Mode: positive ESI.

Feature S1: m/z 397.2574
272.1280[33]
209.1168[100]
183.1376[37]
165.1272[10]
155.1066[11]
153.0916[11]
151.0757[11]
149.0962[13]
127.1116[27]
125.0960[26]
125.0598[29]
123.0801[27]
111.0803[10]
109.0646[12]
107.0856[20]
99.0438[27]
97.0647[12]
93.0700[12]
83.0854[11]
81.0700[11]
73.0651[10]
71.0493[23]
Likely formula C22H36O6 ([M+H]+, ion C22H37O6+). RT 3.9 min.
Peaks:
- m/z 209.1168 C12H17O3+
- m/z 183.1376 C11H19O2+
- m/z 165.1272 C11H17O+
- m/z 155.1066 C9H15O2+
- m/z 153.0916 C9H13O2+
- m/z 151.0757 C9H11O2+
- m/z 149.0962 C10H13O+
- m/z 127.1116 C8H15O+
- m/z 125.0960 C8H13O+
- m/z 125.0598 C7H9O2+
- m/z 123.0801 C8H11O+
- m/z 111.0803 C7H11O+
- m/z 109.0646 C7H9O+
- m/z 107.0856 C8H11+
- m/z 99.0438 C5H7O2+
- m/z 97.0647 C6H9O+
- m/z 93.0700 C7H9+
- m/z 83.0854 C6H11+
- m/z 81.0700 C6H9+
- m/z 73.0651 C4H9O+
- m/z 71.0493 C4H7O+

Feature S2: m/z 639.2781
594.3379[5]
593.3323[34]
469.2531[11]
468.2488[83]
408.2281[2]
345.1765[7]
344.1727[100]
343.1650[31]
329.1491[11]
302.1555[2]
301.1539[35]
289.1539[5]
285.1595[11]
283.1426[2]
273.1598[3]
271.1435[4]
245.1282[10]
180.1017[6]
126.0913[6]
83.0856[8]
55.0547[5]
Fragments with one fitting formula: 126.0913 C7H12NO+, 83.0856 C6H11+, 55.0547 C4H7+. RT 3.9 min.

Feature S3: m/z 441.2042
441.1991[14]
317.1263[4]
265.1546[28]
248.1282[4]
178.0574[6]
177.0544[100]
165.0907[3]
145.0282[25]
Formula candidates: C21H33N2O6S+, score 0.16. RT 3.8 min.

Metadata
Organism or sample type: Homo sapiens
Instrument: Q Exactive
Time: visit 2
Material: stool
Method: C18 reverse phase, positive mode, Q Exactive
Extract: ethanol-water (9:1)
Treatment: sleep restriction/sleep loss
Dataset: ONR Primary - Stool
MassIVE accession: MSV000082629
